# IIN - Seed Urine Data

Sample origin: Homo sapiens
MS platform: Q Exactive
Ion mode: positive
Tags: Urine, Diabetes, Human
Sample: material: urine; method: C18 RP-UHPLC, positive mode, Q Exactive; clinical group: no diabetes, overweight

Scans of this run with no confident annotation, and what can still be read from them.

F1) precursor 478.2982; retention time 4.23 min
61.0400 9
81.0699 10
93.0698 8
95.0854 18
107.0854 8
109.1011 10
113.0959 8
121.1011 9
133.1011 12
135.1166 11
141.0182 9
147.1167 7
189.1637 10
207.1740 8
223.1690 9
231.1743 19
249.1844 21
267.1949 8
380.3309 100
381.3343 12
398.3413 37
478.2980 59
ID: The ion is C21H45NNaO9+. Another ion of the same compound would help confirm this.

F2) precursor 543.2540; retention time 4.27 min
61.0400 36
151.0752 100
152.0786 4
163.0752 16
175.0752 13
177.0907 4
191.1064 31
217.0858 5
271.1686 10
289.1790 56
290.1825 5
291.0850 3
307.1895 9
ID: Ranked ion formulas (unconfirmed): C25H39N2O11+ (score 0.48, explains 95%). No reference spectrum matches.

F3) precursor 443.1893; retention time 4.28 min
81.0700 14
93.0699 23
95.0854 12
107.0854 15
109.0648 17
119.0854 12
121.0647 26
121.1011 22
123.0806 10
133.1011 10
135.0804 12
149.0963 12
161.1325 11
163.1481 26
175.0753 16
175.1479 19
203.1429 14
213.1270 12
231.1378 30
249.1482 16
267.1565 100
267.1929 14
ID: Precursor loses C6H8O6 to 267.1565, C12H20O10 to 119.0854. Low-mass fragments fit 163.1481 C12H19+, 161.1325 C12H17+, 149.0963 C10H13O+, 135.0804 C9H11O+, 133.1011 C10H13+, 123.0806 C8H11O+, 121.1011 C9H13+, 121.0647 C8H9O+, 119.0854 C9H11+, 109.0648 C7H9O+, 107.0854 C8H11+, 95.0854 C7H11+, 93.0699 C7H9+, 81.0700 C6H9+. Ranked ion formulas (unconfirmed): C19H32NaO10+ (score 0.19, explains 100%). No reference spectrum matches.

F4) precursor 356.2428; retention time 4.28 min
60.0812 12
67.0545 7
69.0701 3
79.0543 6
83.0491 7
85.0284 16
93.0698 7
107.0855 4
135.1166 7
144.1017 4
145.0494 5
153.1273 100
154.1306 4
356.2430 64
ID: C19H34NO5+; most likely C19H33NO5 as [M+H]+. No structure assigned. Estimated probability 0.82.
Fragment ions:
  m/z 356.2430 precursor
  m/z 153.1273 C10H17O+
  m/z 145.0494 C6H9O4+
  m/z 135.1166 C10H15+
  m/z 107.0855 C8H11+
  m/z 93.0698 C7H9+
  m/z 85.0284 C4H5O2+
  m/z 83.0491 C5H7O+
  m/z 79.0543 C6H7+
  m/z 67.0545 C5H7+
  m/z 60.0812 C3H10N+

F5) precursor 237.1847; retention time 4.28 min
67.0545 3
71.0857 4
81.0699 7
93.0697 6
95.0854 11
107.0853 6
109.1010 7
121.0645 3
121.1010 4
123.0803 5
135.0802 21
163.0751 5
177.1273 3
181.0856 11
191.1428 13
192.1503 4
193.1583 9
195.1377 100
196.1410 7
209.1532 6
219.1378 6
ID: C15H25O2+; most likely C15H24O2 as [M+H]+. No structure assigned. Estimated probability 0.82.
Fragment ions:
  m/z 209.1532 C13H21O2+ (loss of C2H4)
  m/z 195.1377 C12H19O2+ (loss of C3H6)
  m/z 193.1583 C13H21O+ (loss of C2H4O)
  m/z 191.1428 C13H19O+ (loss of C2H6O)
  m/z 135.0802 C9H11O+ (loss of C6H14O)
  m/z 123.0803 C8H11O+ (loss of C7H14O)
  m/z 109.1010 C8H13+ (loss of C7H12O2)
  m/z 107.0853 C8H11+ (loss of C7H14O2)
  m/z 95.0854 C7H11+ (loss of C8H14O2)
  m/z 93.0697 C7H9+ (loss of C8H16O2)
  m/z 81.0699 C6H9+ (loss of C9H16O2)
  m/z 71.0857 C5H11+ (loss of C10H14O2)

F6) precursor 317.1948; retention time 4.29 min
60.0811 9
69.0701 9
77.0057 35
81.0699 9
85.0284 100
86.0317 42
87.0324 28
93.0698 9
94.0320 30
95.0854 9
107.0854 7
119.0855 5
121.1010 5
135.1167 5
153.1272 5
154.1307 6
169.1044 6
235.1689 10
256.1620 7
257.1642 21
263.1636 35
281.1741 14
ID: Best ion formula, uncertain: C16H29O6+. This scan alone may not settle the call. Estimated probability 0.66.
Fragment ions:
  m/z 281.1741 C16H25O4+ (loss of 2 H2O)
  m/z 263.1636 C16H23O3+ (loss of 3 H2O)
  m/z 235.1689 C15H23O2+ (loss of CH6O4)
  m/z 153.1272 C10H17O+ (loss of C6H12O5)
  m/z 135.1167 C10H15+ (loss of C6H14O6)
  m/z 121.1010 C9H13+ (loss of C7H16O6)
  m/z 119.0855 C9H11+ (loss of C7H18O6)
  m/z 107.0854 C8H11+
  m/z 95.0854 C7H11+
  m/z 93.0698 C7H9+
  m/z 85.0284 C4H5O2+
  m/z 81.0699 C6H9+
  m/z 69.0701 C5H9+

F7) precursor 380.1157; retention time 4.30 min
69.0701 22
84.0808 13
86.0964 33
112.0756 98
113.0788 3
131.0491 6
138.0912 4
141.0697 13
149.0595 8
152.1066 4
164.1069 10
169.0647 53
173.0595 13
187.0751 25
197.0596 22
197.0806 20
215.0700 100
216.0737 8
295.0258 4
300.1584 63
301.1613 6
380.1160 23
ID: C18H22NO6S+; most likely C18H21NO6S as [M+H]+. No structure assigned. Estimated probability 0.72.
Chance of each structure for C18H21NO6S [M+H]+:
  0.05 O=C(C=CC=CC=Cc1ccc(OS(=O)(=O)O)c(O)c1)N1CCCCC1 (in silico)
  0.05 O=C(C=CC=CC=Cc1ccc(O)c(OS(=O)(=O)O)c1)N1CCCCC1 (in silico)
  0.90 not listed
Fragment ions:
  m/z 380.1160 precursor
  m/z 300.1584 C18H22NO3+ (loss of SO3)
  m/z 295.0258 C13H11O6S+ (loss of C5H11N)
  m/z 215.0700 C13H11O3+ (loss of C5H11NO3S)
  m/z 197.0806 C10H13O4+ (loss of C8H9NO2S)
  m/z 197.0596 C13H9O2+ (loss of C5H13NO4S)
  m/z 187.0751 C12H11O2+ (loss of C6H11NO4S)
  m/z 173.0595 C11H9O2+
  m/z 169.0647 C12H9O+
  m/z 164.1069 C10H14NO+
  m/z 152.1066 C9H14NO+
  m/z 149.0595 C9H9O2+
  m/z 141.0697 C11H9+
  m/z 131.0491 C9H7O+
  m/z 112.0756 C6H10NO+
  m/z 86.0964 C5H12N+
  m/z 84.0808 C5H10N+
  m/z 69.0701 C5H9+

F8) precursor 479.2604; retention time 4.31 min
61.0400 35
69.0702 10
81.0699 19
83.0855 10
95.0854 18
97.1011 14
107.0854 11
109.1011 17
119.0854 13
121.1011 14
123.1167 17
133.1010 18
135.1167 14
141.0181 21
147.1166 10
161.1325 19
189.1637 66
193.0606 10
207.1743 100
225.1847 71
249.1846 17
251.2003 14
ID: Best ion formula, uncertain: C26H39O8+. This scan alone may not settle the call. Estimated probability 0.78.
Fragment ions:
  m/z 251.2003 C16H27O2+
  m/z 249.1846 C16H25O2+
  m/z 225.1847 C14H25O2+
  m/z 207.1743 C14H23O+
  m/z 189.1637 C14H21+
  m/z 161.1325 C12H17+
  m/z 147.1166 C11H15+
  m/z 141.0181 C6H5O4+
  m/z 135.1167 C10H15+
  m/z 133.1010 C10H13+
  m/z 123.1167 C9H15+
  m/z 121.1011 C9H13+
  m/z 119.0854 C9H11+
  m/z 109.1011 C8H13+
  m/z 107.0854 C8H11+
  m/z 97.1011 C7H13+
  m/z 95.0854 C7H11+
  m/z 83.0855 C6H11+
  m/z 81.0699 C6H9+
  m/z 69.0702 C5H9+

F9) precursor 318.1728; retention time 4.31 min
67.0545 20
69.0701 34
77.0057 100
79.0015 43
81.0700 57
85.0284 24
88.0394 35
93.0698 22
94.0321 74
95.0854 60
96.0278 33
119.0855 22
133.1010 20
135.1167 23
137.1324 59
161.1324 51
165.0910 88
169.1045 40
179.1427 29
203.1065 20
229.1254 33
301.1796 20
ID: Best ion formula, uncertain: C15H28NO4S+. Estimated probability 0.81.
Fragment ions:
  m/z 229.1254 C12H21O2S+ (loss of C3H7NO2)
  m/z 203.1065 C13H15O2+ (loss of C2H13NO2S)
  m/z 179.1427 C12H19O+ (loss of C3H9NO3S)
  m/z 169.1045 C10H17S+ (loss of C5H11NO4)
  m/z 165.0910 C10H13O2+ (loss of C5H15NO2S)
  m/z 161.1324 C12H17+ (loss of C3H11NO4S)
  m/z 137.1324 C10H17+ (loss of C5H11NO4S)
  m/z 135.1167 C10H15+ (loss of C5H13NO4S)
  m/z 133.1010 C10H13+ (loss of C5H15NO4S)
  m/z 119.0855 C9H11+ (loss of C6H17NO4S)
  m/z 95.0854 C7H11+
  m/z 94.0321 C2H8NOS+
  m/z 93.0698 C7H9+
  m/z 88.0394 C3H6NO2+
  m/z 85.0284 C4H5O2+
  m/z 81.0700 C6H9+
  m/z 77.0057 C2H5OS+
  m/z 69.0701 C5H9+
  m/z 67.0545 C5H7+

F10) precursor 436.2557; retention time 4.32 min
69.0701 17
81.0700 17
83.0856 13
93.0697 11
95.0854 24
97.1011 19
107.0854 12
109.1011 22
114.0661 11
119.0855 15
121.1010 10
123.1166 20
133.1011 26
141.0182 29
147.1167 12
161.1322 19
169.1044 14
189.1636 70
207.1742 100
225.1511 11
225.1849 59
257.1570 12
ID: Best ion formula, uncertain: C20H38NO9+. This scan alone may not settle the call. Estimated probability 0.52.
Fragment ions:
  m/z 225.1849 C14H25O2+
  m/z 225.1511 C16H19N+•
  m/z 207.1742 C14H23O+
  m/z 189.1636 C14H21+
  m/z 161.1322 C12H17+
  m/z 147.1167 C11H15+
  m/z 141.0182 C6H5O4+
  m/z 133.1011 C10H13+
  m/z 123.1166 C9H15+
  m/z 121.1010 C9H13+
  m/z 119.0855 C9H11+
  m/z 109.1011 C8H13+
  m/z 107.0854 C8H11+
  m/z 97.1011 C7H13+
  m/z 95.0854 C7H11+
  m/z 93.0697 C7H9+
  m/z 83.0856 C6H11+
  m/z 81.0700 C6H9+
  m/z 69.0701 C5H9+

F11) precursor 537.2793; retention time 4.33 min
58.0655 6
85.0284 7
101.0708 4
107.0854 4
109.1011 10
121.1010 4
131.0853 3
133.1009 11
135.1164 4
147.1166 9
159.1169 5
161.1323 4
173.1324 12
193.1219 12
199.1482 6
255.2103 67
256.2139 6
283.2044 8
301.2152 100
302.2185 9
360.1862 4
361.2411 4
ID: Low-mass fragments fit 173.1324 C13H17+, 159.1169 C12H15+, 147.1166 C11H15+, 133.1009 C10H13+, 109.1011 C8H13+, 85.0284 C4H5O2+, 58.0655 C3H8N+. Ranked ion formulas (unconfirmed): C27H41N2O9+ (score 0.31, explains 97%). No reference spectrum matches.

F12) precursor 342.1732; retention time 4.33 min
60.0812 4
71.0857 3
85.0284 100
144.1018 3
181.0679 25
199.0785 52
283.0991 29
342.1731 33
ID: Best ion formula, uncertain: C17H28NO4S+. This scan alone may not settle the call. Estimated probability 0.89.
Fragment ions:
  m/z 342.1731 precursor
  m/z 283.0991 C14H19O4S+ (loss of C3H9N)
  m/z 199.0785 C10H15O2S+ (loss of C7H13NO2)
  m/z 181.0679 C10H13OS+ (loss of C7H15NO3)
  m/z 85.0284 C4H5O2+
  m/z 60.0812 C3H10N+

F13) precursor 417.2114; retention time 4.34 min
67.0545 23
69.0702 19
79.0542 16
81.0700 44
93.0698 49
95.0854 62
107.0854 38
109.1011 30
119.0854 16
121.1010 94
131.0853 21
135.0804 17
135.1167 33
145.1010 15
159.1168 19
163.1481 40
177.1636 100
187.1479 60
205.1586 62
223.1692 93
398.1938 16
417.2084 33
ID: Best ion formula, uncertain: C20H33O9+. Estimated probability 0.63.
Fragment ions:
  m/z 417.2084 precursor
  m/z 398.1938 C20H30O8+•
  m/z 223.1692 C14H23O2+ (loss of C6H10O7)
  m/z 205.1586 C14H21O+
  m/z 187.1479 C14H19+
  m/z 177.1636 C13H21+
  m/z 163.1481 C12H19+
  m/z 159.1168 C12H15+
  m/z 145.1010 C11H13+
  m/z 135.1167 C10H15+
  m/z 135.0804 C9H11O+
  m/z 131.0853 C10H11+
  m/z 121.1010 C9H13+
  m/z 119.0854 C9H11+
  m/z 109.1011 C8H13+
  m/z 107.0854 C8H11+
  m/z 95.0854 C7H11+
  m/z 93.0698 C7H9+
  m/z 81.0700 C6H9+
  m/z 79.0542 C6H7+
  m/z 69.0702 C5H9+
  m/z 67.0545 C5H7+

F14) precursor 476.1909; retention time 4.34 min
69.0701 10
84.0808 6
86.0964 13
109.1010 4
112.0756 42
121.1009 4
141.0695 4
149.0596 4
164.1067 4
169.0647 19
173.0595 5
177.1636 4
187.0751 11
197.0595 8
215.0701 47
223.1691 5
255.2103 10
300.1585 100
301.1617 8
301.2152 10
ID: C24H30NO9+; most likely C24H29NO9 as [M+H]+. No structure assigned. Estimated probability 0.83.
Fragment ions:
  m/z 300.1585 C18H22NO3+ (loss of C6H8O6)
  m/z 255.2103 C19H27+
  m/z 223.1691 C14H23O2+
  m/z 215.0701 C13H11O3+
  m/z 197.0595 C13H9O2+
  m/z 187.0751 C12H11O2+
  m/z 173.0595 C11H9O2+
  m/z 169.0647 C12H9O+
  m/z 112.0756 C6H10NO+
  m/z 86.0964 C5H12N+
  m/z 84.0808 C5H10N+
  m/z 69.0701 C5H9+

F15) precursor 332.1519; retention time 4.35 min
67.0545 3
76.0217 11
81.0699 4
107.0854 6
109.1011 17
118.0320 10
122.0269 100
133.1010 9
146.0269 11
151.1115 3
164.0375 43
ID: C15H26NO5S+; most likely C15H25NO5S as [M+H]+. No structure assigned. Likely class: Carboxylic acids and derivatives. Estimated probability 0.90.
Fragment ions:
  m/z 164.0375 C5H10NO3S+ (loss of C10H16O2)
  m/z 146.0269 C5H8NO2S+ (loss of C10H18O3)
  m/z 133.1010 C10H13+ (loss of C5H13NO5S)
  m/z 122.0269 C3H8NO2S+
  m/z 118.0320 C4H8NOS+
  m/z 109.1011 C8H13+
  m/z 107.0854 C8H11+
  m/z 81.0699 C6H9+
  m/z 76.0217 C2H6NS+

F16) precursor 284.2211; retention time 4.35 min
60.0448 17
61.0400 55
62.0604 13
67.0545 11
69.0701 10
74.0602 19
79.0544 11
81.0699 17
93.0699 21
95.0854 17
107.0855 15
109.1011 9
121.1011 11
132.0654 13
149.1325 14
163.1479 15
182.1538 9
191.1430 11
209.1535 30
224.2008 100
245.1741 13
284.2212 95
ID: Best ion formula, uncertain: C16H30NO3+. Another ion of the same compound would help confirm this. Estimated probability 0.59.
Fragment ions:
  m/z 284.2212 precursor
  m/z 224.2008 C14H26NO+ (loss of C2H4O2)
  m/z 209.1535 C13H21O2+ (loss of C3H9NO)
  m/z 191.1430 C13H19O+ (loss of C3H11NO2)
  m/z 182.1538 C11H20NO+ (loss of C5H10O2)
  m/z 163.1479 C12H19+ (loss of C4H11NO3)
  m/z 149.1325 C11H17+ (loss of C5H13NO3)
  m/z 132.0654 C5H10NO3+ (loss of C11H20)
  m/z 121.1011 C9H13+ (loss of C7H17NO3)
  m/z 109.1011 C8H13+ (loss of C8H17NO3)
  m/z 107.0855 C8H11+ (loss of C8H19NO3)
  m/z 95.0854 C7H11+ (loss of C9H19NO3)
  m/z 93.0699 C7H9+ (loss of C9H21NO3)
  m/z 81.0699 C6H9+
  m/z 79.0544 C6H7+
  m/z 74.0602 C3H8NO+
  m/z 69.0701 C5H9+
  m/z 67.0545 C5H7+
  m/z 62.0604 C2H8NO+
  m/z 60.0448 C2H6NO+

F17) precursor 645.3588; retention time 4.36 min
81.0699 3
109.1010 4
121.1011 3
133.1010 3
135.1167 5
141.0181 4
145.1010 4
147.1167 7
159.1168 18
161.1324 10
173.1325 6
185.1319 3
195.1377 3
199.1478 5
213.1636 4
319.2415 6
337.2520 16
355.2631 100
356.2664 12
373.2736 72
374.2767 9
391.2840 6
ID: Low-mass fragments fit 173.1325 C13H17+, 161.1324 C12H17+, 159.1168 C12H15+, 147.1167 C11H15+. Ranked ion formulas (unconfirmed): C31H53N2O12+ (score 0.14, explains 100%). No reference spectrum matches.

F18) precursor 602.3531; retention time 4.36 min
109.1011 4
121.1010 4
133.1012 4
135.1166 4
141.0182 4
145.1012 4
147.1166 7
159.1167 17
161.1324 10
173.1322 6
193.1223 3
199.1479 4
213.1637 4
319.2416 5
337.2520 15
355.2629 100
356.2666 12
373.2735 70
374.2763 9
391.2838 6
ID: The ion is C30H52NO11+.

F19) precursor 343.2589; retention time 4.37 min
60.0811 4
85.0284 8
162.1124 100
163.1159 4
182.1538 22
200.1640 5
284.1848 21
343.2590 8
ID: Best ion formula, uncertain: C18H35N2O4+. Estimated probability 0.51.
Fragment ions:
  m/z 343.2590 precursor
  m/z 284.1848 C15H26NO4+ (loss of C3H9N)
  m/z 200.1640 C11H22NO2+ (loss of C7H13NO2)
  m/z 182.1538 C11H20NO+ (loss of C7H15NO3)
  m/z 162.1124 C7H16NO3+ (loss of C11H19NO)
  m/z 85.0284 C4H5O2+

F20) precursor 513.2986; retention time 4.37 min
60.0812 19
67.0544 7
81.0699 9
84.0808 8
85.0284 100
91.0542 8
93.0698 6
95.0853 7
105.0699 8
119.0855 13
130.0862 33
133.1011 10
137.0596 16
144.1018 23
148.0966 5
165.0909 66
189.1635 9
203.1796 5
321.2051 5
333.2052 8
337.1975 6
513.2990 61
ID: Low-mass fragments fit 148.0966 C6H14NO3+, 144.1018 C7H14NO2+, 133.1011 C10H13+, 130.0862 C6H12NO2+, 119.0855 C9H11+, 105.0699 C8H9+, 95.0853 C7H11+, 93.0698 C7H9+, 91.0542 C7H7+, 85.0284 C4H5O2+, 84.0808 C5H10N+, 81.0699 C6H9+, 67.0544 C5H7+, 60.0812 C3H10N+. Ranked ion formulas (unconfirmed): C26H45N2O6S+ (score 0.49, explains 100%). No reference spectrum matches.

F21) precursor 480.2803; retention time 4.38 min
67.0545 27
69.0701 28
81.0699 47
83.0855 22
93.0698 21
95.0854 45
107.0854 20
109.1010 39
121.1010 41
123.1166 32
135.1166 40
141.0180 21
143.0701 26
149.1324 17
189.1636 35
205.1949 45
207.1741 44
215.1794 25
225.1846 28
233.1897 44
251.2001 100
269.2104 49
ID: C22H42NO10+; most likely C22H38O10 as [M+NH4]+. No structure assigned. Estimated probability 0.73.
Fragment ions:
  m/z 269.2104 C16H29O3+
  m/z 251.2001 C16H27O2+
  m/z 233.1897 C16H25O+
  m/z 225.1846 C14H25O2+
  m/z 215.1794 C16H23+
  m/z 207.1741 C14H23O+
  m/z 205.1949 C15H25+
  m/z 189.1636 C14H21+
  m/z 149.1324 C11H17+
  m/z 143.0701 C7H11O3+
  m/z 141.0180 C6H5O4+
  m/z 135.1166 C10H15+
  m/z 123.1166 C9H15+
  m/z 121.1010 C9H13+
  m/z 109.1010 C8H13+
  m/z 107.0854 C8H11+
  m/z 95.0854 C7H11+
  m/z 93.0698 C7H9+
  m/z 83.0855 C6H11+
  m/z 81.0699 C6H9+
  m/z 69.0701 C5H9+
  m/z 67.0545 C5H7+

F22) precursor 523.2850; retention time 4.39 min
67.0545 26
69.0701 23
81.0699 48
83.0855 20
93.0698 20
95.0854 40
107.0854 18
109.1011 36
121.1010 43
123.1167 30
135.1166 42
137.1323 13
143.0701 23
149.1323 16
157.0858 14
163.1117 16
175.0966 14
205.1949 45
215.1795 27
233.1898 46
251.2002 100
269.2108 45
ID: C23H43N2O11+; most likely C23H39NO11 as [M+NH4]+. No structure assigned. Estimated probability 0.77.
Fragment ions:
  m/z 269.2108 C16H29O3+
  m/z 251.2002 C16H27O2+
  m/z 233.1898 C16H25O+
  m/z 215.1795 C16H23+
  m/z 205.1949 C15H25+
  m/z 175.0966 C8H15O4+
  m/z 163.1117 C11H15O+
  m/z 157.0858 C8H13O3+
  m/z 149.1323 C11H17+
  m/z 143.0701 C7H11O3+
  m/z 137.1323 C10H17+
  m/z 135.1166 C10H15+
  m/z 123.1167 C9H15+
  m/z 121.1010 C9H13+
  m/z 109.1011 C8H13+
  m/z 107.0854 C8H11+
  m/z 95.0854 C7H11+
  m/z 93.0698 C7H9+
  m/z 83.0855 C6H11+
  m/z 81.0699 C6H9+
  m/z 69.0701 C5H9+
  m/z 67.0545 C5H7+
